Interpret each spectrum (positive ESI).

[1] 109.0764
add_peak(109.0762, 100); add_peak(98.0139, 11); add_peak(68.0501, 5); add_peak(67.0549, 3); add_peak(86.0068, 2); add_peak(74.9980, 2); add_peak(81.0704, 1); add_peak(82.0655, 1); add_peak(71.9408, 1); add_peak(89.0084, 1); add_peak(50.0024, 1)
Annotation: Composition C6H9N2+; not identified further. RT = 9.0 min

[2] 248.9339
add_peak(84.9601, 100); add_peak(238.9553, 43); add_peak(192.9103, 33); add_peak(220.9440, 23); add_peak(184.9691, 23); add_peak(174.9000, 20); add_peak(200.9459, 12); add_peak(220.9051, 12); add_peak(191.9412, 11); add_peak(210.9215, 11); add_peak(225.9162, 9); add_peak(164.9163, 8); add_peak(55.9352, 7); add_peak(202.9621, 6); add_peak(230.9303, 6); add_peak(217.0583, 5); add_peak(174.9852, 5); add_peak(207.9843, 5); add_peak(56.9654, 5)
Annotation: Likely inorganic or metal-containing ion. RT = 1.7 min

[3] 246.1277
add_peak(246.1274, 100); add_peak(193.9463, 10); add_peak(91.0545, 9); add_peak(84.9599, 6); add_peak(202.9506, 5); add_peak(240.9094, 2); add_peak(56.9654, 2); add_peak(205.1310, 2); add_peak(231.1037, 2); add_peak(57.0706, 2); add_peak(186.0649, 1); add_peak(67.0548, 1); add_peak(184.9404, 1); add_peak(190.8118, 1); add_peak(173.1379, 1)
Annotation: Ion formula probably C18H16N+. A better scan would help confirm this. RT = 4.6 min

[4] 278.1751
add_peak(278.1741, 100) = precursor; add_peak(140.0340, 34) = C6H6NO3+; add_peak(154.0494, 12) = C7H8NO3+; add_peak(97.1017, 4) = C7H13+; add_peak(208.0968, 3) = C11H14NO3+ loss of C5H10; add_peak(105.0706, 3) = C8H9+; add_peak(92.1166, 3); add_peak(168.0646, 3); add_peak(69.0705, 3) = C5H9+; add_peak(176.0696, 2); add_peak(213.8694, 2); add_peak(55.9352, 2); add_peak(183.1400, 2); add_peak(74.0830, 2)
Annotation: [M+H]+ of C16H23NO3; best candidate, uncertain: CC1CC(C)C2c3c(ccn(O)c3=O)OC(C)C2(C)C1. RT = 9.4 min.
Candidates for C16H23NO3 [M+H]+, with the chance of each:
- 52% CC1CC(C)C2c3c(ccn(O)c3=O)OC(C)C2(C)C1
- 10% C=CCC1CC(C)CC(C)C1c1c(O)ccn(O)c1=O
- 9% Cordypyridone B, C=CC1(C)CC(C)CC(C)C1c1c(O)ccn(O)c1=O
- 9% Hypocrellutin A, CC1CC(C)C2c3c(ccn(O)c3=O)OC(C)(C1)C2C
- 4% Methyl pyridoxatin, C=CC1CC(C)CC(C)C1c1c(O)ccn(OC)c1=O
- 16% not listed

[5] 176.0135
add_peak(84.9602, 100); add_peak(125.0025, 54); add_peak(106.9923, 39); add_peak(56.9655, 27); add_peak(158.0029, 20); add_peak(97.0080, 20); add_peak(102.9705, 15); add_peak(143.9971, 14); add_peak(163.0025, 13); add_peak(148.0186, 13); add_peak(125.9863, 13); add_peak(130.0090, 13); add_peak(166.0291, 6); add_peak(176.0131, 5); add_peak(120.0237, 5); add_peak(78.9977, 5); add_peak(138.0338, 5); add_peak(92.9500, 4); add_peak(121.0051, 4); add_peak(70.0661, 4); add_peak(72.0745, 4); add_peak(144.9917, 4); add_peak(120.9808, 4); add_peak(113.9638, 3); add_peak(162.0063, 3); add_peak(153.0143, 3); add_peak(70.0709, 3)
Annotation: Reads as calcium adduct ion (CaC6H6N3O+). RT = 4.7 min

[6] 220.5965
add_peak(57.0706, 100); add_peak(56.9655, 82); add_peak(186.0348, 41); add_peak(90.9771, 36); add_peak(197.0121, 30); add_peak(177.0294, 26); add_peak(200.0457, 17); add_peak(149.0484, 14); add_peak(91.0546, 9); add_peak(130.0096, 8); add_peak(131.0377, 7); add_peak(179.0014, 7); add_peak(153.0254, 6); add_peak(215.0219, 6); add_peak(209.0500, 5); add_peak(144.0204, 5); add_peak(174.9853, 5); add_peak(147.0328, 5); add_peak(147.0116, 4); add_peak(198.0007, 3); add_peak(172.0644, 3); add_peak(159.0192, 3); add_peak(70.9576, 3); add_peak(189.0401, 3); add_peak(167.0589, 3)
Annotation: Formula: undetermined. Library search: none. RT = 6.8 min

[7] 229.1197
add_peak(229.1188, 100) = precursor; add_peak(188.0922, 50); add_peak(147.0661, 48) = C7H7N4+ loss of C4H6N2; add_peak(106.0403, 46) = C5H4N3+; add_peak(187.0972, 32) = C10H11N4+ loss of CH2N2; add_peak(161.0816, 31) = C8H9N4+ loss of C3H4N2; add_peak(110.0712, 25) = C5H8N3+; add_peak(149.0817, 25) = C7H9N4+ loss of C4H4N2; add_peak(120.0556, 11) = C6H6N3+; add_peak(122.0714, 10) = C6H8N3+; add_peak(81.0449, 9) = C4H5N2+; add_peak(148.0867, 8) = C8H10N3+ loss of C3H3N3; add_peak(163.9643, 8); add_peak(119.0604, 7) = C7H7N2+; add_peak(202.1084, 7) = C10H12N5+ loss of HCN; add_peak(121.0757, 7) = C7H9N2+; add_peak(67.0548, 6) = C5H7+; add_peak(74.0472, 6); add_peak(74.0757, 6)
Annotation: Ion formula probably C11H13N6+. RT = 10.2 min

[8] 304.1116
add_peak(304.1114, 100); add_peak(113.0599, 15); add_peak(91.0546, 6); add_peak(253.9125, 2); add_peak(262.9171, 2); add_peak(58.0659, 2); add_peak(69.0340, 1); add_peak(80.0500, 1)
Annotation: Tentative formulas, best first: C15H18N3O2S+ (77% of fragment height). The first would be C15H17N3O2S as [M+H]+. Assuming C15H18N3O2S+: assigned ions: 113.0599 C6H9O2+, 91.0546 C7H7+, 80.0500 C5H6N+, 69.0340 C4H5O+, 58.0659 C3H8N+. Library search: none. RT = 7.3 min

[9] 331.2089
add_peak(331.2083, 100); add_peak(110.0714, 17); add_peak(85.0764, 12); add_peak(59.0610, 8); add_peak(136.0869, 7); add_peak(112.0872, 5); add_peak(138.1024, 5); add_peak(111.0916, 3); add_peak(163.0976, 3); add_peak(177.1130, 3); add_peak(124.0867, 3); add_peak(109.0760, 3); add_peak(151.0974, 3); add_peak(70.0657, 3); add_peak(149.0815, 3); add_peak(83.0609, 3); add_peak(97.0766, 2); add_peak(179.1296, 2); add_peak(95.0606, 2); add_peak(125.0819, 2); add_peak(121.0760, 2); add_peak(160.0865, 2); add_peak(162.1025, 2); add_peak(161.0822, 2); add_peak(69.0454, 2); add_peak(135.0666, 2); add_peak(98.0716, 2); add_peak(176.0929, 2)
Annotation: Fragments with one fitting formula: 162.1025 C9H12N3+, 138.1024 C7H12N3+, 136.0869 C7H10N3+, 125.0819 C5H9N4+, 124.0867 C6H10N3+, 121.0760 C7H9N2+, 111.0916 C6H11N2+, 109.0760 C6H9N2+, 97.0766 C5H9N2+, 95.0606 C5H7N2+, 85.0764 C4H9N2+, 83.0609 C4H7N2+, 70.0657 C4H8N+, 69.0454 C3H5N2+, 59.0610 C2H7N2+. Commonly read as 70.0657 (proline immonium), though other structures fit. Tentative formulas, best first: C13H27N6O4+ (100% of fragment height). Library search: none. RT = 10.8 min

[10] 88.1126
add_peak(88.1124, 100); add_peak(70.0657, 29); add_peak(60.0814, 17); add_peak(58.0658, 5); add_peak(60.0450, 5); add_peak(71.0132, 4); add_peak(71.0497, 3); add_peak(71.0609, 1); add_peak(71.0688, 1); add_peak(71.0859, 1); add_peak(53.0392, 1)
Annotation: Ion formula probably C5H14N+. RT = 12.1 min

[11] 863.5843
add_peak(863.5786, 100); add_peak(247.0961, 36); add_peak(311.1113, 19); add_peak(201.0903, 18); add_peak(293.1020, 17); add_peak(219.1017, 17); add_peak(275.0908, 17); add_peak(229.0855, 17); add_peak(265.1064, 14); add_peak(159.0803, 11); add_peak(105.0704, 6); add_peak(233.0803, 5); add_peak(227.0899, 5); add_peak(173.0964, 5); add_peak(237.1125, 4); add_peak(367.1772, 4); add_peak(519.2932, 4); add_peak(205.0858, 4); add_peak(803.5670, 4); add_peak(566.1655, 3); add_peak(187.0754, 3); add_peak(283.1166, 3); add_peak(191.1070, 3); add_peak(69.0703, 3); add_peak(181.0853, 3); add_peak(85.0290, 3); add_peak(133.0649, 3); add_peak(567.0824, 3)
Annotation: Fragments with one fitting formula: 105.0704 C8H9+, 85.0290 C4H5O2+, 69.0703 C5H9+. Formula: undetermined. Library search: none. RT = 10.5 min

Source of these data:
Instrument: Q Exactive Plus
Method: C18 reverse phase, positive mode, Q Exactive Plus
Material: backyard soil
Setting: city
State: NJ
Extract: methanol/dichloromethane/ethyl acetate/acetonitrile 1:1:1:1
Title: Universtiy of Oklahoma USA soils 2019
